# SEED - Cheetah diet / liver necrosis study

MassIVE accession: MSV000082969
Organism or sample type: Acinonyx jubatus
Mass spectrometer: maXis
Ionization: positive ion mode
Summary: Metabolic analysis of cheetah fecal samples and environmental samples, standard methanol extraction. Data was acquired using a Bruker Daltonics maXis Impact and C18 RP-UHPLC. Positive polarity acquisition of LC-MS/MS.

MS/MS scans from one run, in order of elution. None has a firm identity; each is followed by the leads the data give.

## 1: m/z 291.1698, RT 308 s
> (166.086, 100) [C9H12NO2+]
> (235.123, 18)
> (280.121, 16)
> (221.106, 13) [C15H13N2+ (loss of CH10O3)]
> (130.064, 7) [C9H8N+]
> (234.114, 6)
> (167.089, 6)
> (106.065, 6) [C7H8N+]
> (164.075, 5)
> (277.129, 5)
> (207.098, 5)
> (245.105, 5)
> (217.090, 5)
> (222.119, 4)
> (84.959, 4)
Result: Tentative composition C16H23N2O3+. (p = 0.59)

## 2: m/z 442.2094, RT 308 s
> (442.209, 100) [precursor]
> (317.124, 80) [C18H18N2NaO2+]
> (202.082, 52)
> (313.152, 47) [C16H22N2NaO3+]
> (188.066, 42)
> (318.127, 21)
> (130.067, 20)
> (189.075, 19) [C9H12NNaO2+•]
> (325.151, 15) [C17H22N2NaO3+]
> (314.156, 9)
> (180.100, 8) [C8H15NNaO2+]
> (146.056, 6)
> (315.153, 5)
> (147.068, 5)
> (203.084, 5)
> (292.087, 4)
> (326.162, 4) [C20H21N3Na+]
> (299.126, 4)
> (319.126, 3)
Result: C25H29N3NaO3+; most likely C25H29N3O3 as [M+Na]+. No structure assigned. (p = 0.77)

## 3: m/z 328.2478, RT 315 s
> (292.227, 100) [C18H30NO2+ (loss of 2 H2O)]
> (310.236, 100) [C18H32NO3+ (loss of H2O)]
> (147.115, 23)
> (311.239, 20)
> (107.085, 17) [C8H11+]
> (293.232, 16)
> (81.070, 15) [C6H9+]
> (249.185, 13) [C16H25O2+ (loss of C2H9NO2)]
> (93.068, 11)
> (121.102, 10)
> (213.162, 9) [C16H21+]
> (119.085, 9) [C9H11+]
> (95.085, 9) [C7H11+]
> (171.117, 9) [C13H15+]
> (133.103, 8)
> (109.099, 8)
> (105.069, 8) [C8H9+]
> (135.116, 8) [C10H15+]
> (91.055, 7) [C7H7+]
> (131.086, 6) [C10H11+]
> (185.133, 6)
> (92.058, 6)
> (148.112, 5) [C10H14N+]
> (117.071, 5)
> (123.117, 5) [C9H15+]
> (79.056, 5)
> (150.133, 5)
> (122.104, 5)
Result: A weak lead: NAE 16:2;O2, C18H33NO4, [M+H]+. (p = 0.64)

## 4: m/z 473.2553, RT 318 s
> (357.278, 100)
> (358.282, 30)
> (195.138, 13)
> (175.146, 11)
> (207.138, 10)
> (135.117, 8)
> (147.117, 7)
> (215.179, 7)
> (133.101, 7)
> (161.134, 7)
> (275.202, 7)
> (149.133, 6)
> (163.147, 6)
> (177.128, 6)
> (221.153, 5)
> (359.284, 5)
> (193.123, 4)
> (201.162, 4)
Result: Tentative composition C24H41O7S+. A better scan would help confirm this. Some main peaks are unassigned, so the spectrum may be mixed.

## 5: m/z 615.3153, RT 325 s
> (313.152, 100)
> (325.151, 49)
> (202.083, 46) [C10H13NNaO2+]
> (615.314, 40) [precursor]
> (314.154, 20)
> (180.101, 16) [C10H14NO2+]
> (326.156, 9)
> (490.232, 9)
> (303.169, 8) [C17H23N2O3+]
> (146.057, 6) [C7H9NNaO+]
> (329.116, 5) [C22H17O3+]
> (347.128, 5) [C22H19O4+]
> (281.163, 5)
Result: Tentatively Urobilinogen, CCC1=C(C)C(Cc2[nH]c(Cc3[nH]c(CC4NC(=O)C(C)=C4CC)c(C)c3CCC(=O)O)c(CCC(=O)O)c2C)NC1=O (C33H44N4O6, [M+Na]+). (p = 0.55).
Possible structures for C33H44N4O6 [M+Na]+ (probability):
  Urobilinogen, CCC1=C(C)C(Cc2[nH]c(Cc3[nH]c(CC4NC(=O)C(C)=C4CC)c(C)c3CCC(=O)O)c(CCC(=O)O)c2C)NC1=O: 55%
  CCC1=C(C)C(Cc2[nH]c(Cc3[nH]c(CC4NC(=O)C(CC)=C4C)c(C)c3CCC(=O)O)c(CCC(=O)O)c2C)NC1=O: 16%
  other: 29%

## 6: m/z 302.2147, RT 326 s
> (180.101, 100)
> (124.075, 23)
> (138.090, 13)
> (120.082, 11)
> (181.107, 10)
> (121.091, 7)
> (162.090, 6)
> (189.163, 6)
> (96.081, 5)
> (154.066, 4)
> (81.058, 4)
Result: Tentative composition C16H32NO2S+. A better scan would help confirm this. Some main peaks are unassigned, so the spectrum may be mixed.

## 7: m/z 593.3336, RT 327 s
> (180.101, 100) [C10H14NO2+]
> (303.170, 53) [C17H23N2O3+]
> (181.105, 12)
> (343.165, 11) [C19H23N2O4+]
> (304.173, 10)
> (468.249, 9) [C26H34N3O5+]
> (344.172, 8)
> (124.075, 7) [C7H10NO+]
Result: Tentatively Urobilinogen, CCC1=C(C)C(Cc2[nH]c(Cc3[nH]c(CC4NC(=O)C(C)=C4CC)c(C)c3CCC(=O)O)c(CCC(=O)O)c2C)NC1=O (C33H44N4O6, [M+H]+). (p = 0.69).
Possible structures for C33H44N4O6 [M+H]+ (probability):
  Urobilinogen, CCC1=C(C)C(Cc2[nH]c(Cc3[nH]c(CC4NC(=O)C(C)=C4CC)c(C)c3CCC(=O)O)c(CCC(=O)O)c2C)NC1=O: 69%
  CCC1=C(C)C(Cc2[nH]c(Cc3[nH]c(CC4NC(=O)C(CC)=C4C)c(C)c3CCC(=O)O)c(CCC(=O)O)c2C)NC1=O: 6%
  other: 25%

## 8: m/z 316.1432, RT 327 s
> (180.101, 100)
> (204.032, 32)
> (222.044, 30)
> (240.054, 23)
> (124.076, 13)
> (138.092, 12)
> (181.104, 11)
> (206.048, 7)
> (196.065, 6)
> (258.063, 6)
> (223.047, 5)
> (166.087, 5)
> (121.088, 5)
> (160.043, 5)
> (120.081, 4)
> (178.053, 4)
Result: Reads as calcium adduct ion (CaC13H26NO5+). (p = 0.51)

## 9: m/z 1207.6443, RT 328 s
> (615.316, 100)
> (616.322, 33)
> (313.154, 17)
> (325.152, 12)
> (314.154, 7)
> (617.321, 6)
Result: Ion formula C66H88N8NaO12+; adduct and structure open. Some main peaks are unassigned, so the spectrum may be mixed.

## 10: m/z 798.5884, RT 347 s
> (411.250, 100) [C26H35O4+]
> (413.266, 50) [C26H37O4+]
> (412.253, 23)
> (391.284, 8) [C24H39O4+]
> (373.274, 8) [C24H37O3+]
> (414.269, 8)
> (371.258, 7) [C24H35O3+]
> (389.268, 6) [C24H37O4+]
Result: [2M+NH4]+ of C24H38O4; a weak lead is 3a,7k-chenodeoxy-cholic-acid, CC(CCC(=O)O)C1CCC2C3C(=O)CC4CC(O)CCC4(C)C3CCC12C or something close to it. This ion alone may not settle the call. (p = 0.55)

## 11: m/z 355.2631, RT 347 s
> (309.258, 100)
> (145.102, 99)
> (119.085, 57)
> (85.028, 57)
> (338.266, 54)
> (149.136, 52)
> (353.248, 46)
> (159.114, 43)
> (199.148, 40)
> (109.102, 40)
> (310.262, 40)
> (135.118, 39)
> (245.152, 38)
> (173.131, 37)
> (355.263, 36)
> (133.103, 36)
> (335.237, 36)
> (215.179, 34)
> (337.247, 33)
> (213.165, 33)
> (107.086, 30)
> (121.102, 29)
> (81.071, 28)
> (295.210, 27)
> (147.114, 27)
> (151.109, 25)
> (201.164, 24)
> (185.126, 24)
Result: Ion formula C24H35O2+; adduct and structure open. May be an in-source fragment.

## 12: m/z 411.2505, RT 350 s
> (411.251, 100) [precursor]
> (119.085, 7) [C9H11+]
> (395.295, 7)
> (197.133, 3) [C15H17+]
> (341.251, 3)
> (225.161, 2)
> (107.087, 2)
> (157.099, 2)
> (211.147, 2) [C16H19+]
> (145.099, 2)
> (355.260, 2)
> (239.182, 2)
> (396.295, 2)
> (143.085, 2) [C11H11+]
> (251.181, 2)
> (171.116, 1) [C13H15+]
> (121.101, 1) [C9H13+]
> (95.086, 1) [C7H11+]
> (199.150, 1)
> (183.120, 1)
> (253.192, 1)
> (309.255, 1)
> (353.253, 1)
> (212.150, 1)
> (269.190, 1) [C19H25O+]
> (377.283, 1)
> (97.103, 1)
> (349.285, 1)
Result: C24H36NaO4+; most likely C24H36O4 as [M+Na]+. No structure assigned. Likely class: Steroids and steroid derivatives. (p = 0.82).
Possible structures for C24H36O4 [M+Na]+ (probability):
  3,12-Diketocholanic acid, CC(CCC(=O)O)C1CCC2C3CCC4CC(=O)CCC4(C)C3CC(=O)C12C: 39%
  7alpha-hydroxy-3-oxochol-4-en-24-oate, CC(CCC(=O)O)C1CCC2C3C(O)CC4=CC(=O)CCC4(C)C3CCC12C: 16%
  3,6-Diketocholanic acid, CC(CCC(=O)O)C1CCC2C3CC(=O)C4CC(=O)CCC4(C)C3CCC12C: 8%
  CC(CCC(=O)O)C1CC(=O)C2=C3CCC4CC(O)CCC4(C)C3CCC21C: 5%
  other: 32%

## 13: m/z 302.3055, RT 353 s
> (302.304, 100) [precursor]
> (284.296, 13)
> (106.085, 9)
> (88.076, 6)
> (107.085, 4) [C8H11+]
> (282.277, 3)
> (258.283, 3)
Result: Ion formula C18H40NO2+; adduct and structure open. (p = 1.00)

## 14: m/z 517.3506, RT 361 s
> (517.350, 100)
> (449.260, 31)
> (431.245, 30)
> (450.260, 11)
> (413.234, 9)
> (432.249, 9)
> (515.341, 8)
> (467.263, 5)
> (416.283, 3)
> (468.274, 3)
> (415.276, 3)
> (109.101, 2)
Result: Tentative composition C29H50NaO6+.

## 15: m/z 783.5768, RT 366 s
> (357.278, 100) [C24H37O2+]
> (355.263, 75) [C24H35O2+]
> (373.273, 39) [C24H37O3+]
> (358.282, 27)
> (337.252, 25) [C24H33O+]
> (356.266, 21)
> (374.277, 11)
> (339.267, 9) [C24H35O+]
> (338.256, 7)
Result: [M+H]+ of C48H78O8; a weak lead is CC(CCC(=O)O)C1CCC2C3C(O)CC4CC(OC(=O)CCC(C)C5CCC6C7C(O)CC8CC(O)CCC8(C)C7CC(O)C56C)CCC4(C)C3CCC12C or something close to it. (p = 0.52).
Possible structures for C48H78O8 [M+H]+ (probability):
  CC(CCC(=O)O)C1CCC2C3C(O)CC4CC(OC(=O)CCC(C)C5CCC6C7C(O)CC8CC(O)CCC8(C)C7CC(O)C56C)CCC4(C)C3CCC12C: 38%
  CC(CCC(=O)OC1CCC2(C)C(C1)CC(O)C1C2CC(O)C2(C)C(C(C)CCC(=O)O)CCC12)C1CCC2C3CCC4CC(O)CCC4(C)C3CC(O)C12C: 10%
  CC(CCC(=O)OC1CCC2(C)C(C1)CC(O)C1C2CC(O)C2(C)C(C(C)CCC(=O)O)CCC12)C1CCC2C3C(O)CC4CC(O)CCC4(C)C3CCC12C: 7%
  other: 45%

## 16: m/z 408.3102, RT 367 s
> (355.262, 100) [C24H35O2+ (loss of 2 H2O + NH3)]
> (337.252, 74) [C24H33O+ (loss of H9NO3)]
> (356.267, 25)
> (338.254, 21)
> (319.240, 17) [C24H31+ (loss of H11NO4)]
> (373.274, 17) [C24H37O3+ (loss of H2O + NH3)]
> (357.276, 17)
> (213.162, 14) [C16H21+]
> (145.101, 11) [C11H13+]
> (107.086, 10) [C8H11+]
> (133.101, 9) [C10H13+]
> (187.147, 9) [C14H19+]
> (135.116, 9) [C10H15+]
> (227.179, 9)
> (159.116, 8) [C12H15+]
> (285.220, 8)
> (147.116, 8) [C11H15+]
> (161.133, 8)
> (229.156, 7)
> (211.147, 7) [C16H19+]
> (121.100, 7) [C9H13+]
> (173.133, 6) [C13H17+]
> (374.277, 6)
> (279.212, 6)
> (227.144, 6)
> (199.146, 6) [C15H19+]
> (261.184, 5) [C17H25O2+]
> (185.132, 5) [C14H17+]
Result: [M+NH4]+ of C24H38O4; a weak lead is 7alpha-hydroxy-3-oxo-5beta-cholan-24-oate, CC(CCC(=O)O)C1CCC2C3C(O)CC4CC(=O)CCC4(C)C3CCC12C or something close to it. (p = 0.68).
Possible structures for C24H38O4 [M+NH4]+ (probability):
  7alpha-hydroxy-3-oxo-5beta-cholan-24-oate, CC(CCC(=O)O)C1CCC2C3C(O)CC4CC(=O)CCC4(C)C3CCC12C: 41%
  12alpha-hydroxy-3-oxo-5beta-cholan-24-oate, CC(CCC(=O)O)C1CCC2C3CCC4CC(=O)CCC4(C)C3CC(O)C12C: 24%
  3beta-Hydroxy-11-oxo-5beta-cholan-24-oic Acid, CC(CCC(=O)O)C1CCC2C3CCC4CC(O)CCC4(C)C3C(=O)CC12C: 6%
  CC(CCC(=O)O)C1CCC2C3CC(=O)C4CC(O)CCC4(C)C3CCC12C: 5%
  other: 24%

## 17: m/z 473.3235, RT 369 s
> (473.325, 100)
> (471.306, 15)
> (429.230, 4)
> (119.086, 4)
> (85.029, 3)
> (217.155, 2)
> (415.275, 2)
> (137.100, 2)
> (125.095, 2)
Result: Tentative composition C27H46NaO5+.

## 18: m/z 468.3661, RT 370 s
> (397.309, 100) [C27H41O2+ (loss of H9NO3)]
> (398.314, 31)
> (159.115, 21)
> (213.164, 14) [C16H21+]
> (413.300, 13)
> (147.118, 11)
> (145.102, 11) [C11H13+]
> (415.319, 10) [C27H43O3+ (loss of 2 H2O + NH3)]
> (315.229, 9)
> (395.295, 9)
> (289.215, 9)
> (241.193, 8)
> (199.147, 8) [C15H19+]
> (242.203, 7)
> (416.324, 7)
> (255.212, 7)
> (227.178, 7) [C17H23+]
> (189.168, 7)
> (133.100, 6) [C10H13+]
> (256.217, 6)
> (215.181, 6)
> (287.203, 6)
> (123.119, 6)
> (187.150, 6)
> (249.186, 5)
> (253.194, 5) [C19H25+]
> (399.323, 5)
> (416.293, 5)
Result: Likely trihydroxycholestanoic acid, CC(CCCC(C)C1CCC2C3C(O)CC4CC(O)CCC4(C)C3CC(O)C12C)C(=O)O or a close isomer (C27H46O5, [M+NH4]+). A better scan would help confirm this. (p = 0.76).
Possible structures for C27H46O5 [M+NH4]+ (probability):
  trihydroxycholestanoic acid, CC(CCCC(C)C1CCC2C3C(O)CC4CC(O)CCC4(C)C3CC(O)C12C)C(=O)O: 10%
  CCCC1C(O)C2C(CC(O)C3(C)C(C(C)CCC(=O)O)CCC23)C2(C)CCC(O)CC12: 6%
  1beta,3alpha,7alpha-trihydroxy-5beta-cholestan-26-oic acid, CC(CCCC(C)C1CCC2C3C(O)CC4CC(O)CC(O)C4(C)C3CCC12C)C(=O)O: 5%
  CC(CCCC(C)C1CC(O)C2C3C(O)CC4CC(O)CCC4(C)C3CCC12C)C(=O)O: 4%
  other: 75%

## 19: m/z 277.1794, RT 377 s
> (147.044, 100) [C9H7O2+]
> (165.056, 28)
> (119.048, 17) [C8H7O+]
> (148.047, 13)
> (159.116, 7) [C12H15+]
> (93.071, 7) [C7H9+]
> (95.086, 7)
> (203.106, 6) [C13H15O2+ (loss of C4H10O)]
> (79.055, 5)
> (107.084, 5)
> (119.086, 5)
> (131.083, 5)
> (259.171, 5)
> (235.166, 4)
Result: Tentative composition C17H25O3+. This spectrum alone may not be enough to confirm it. (p = 0.69)
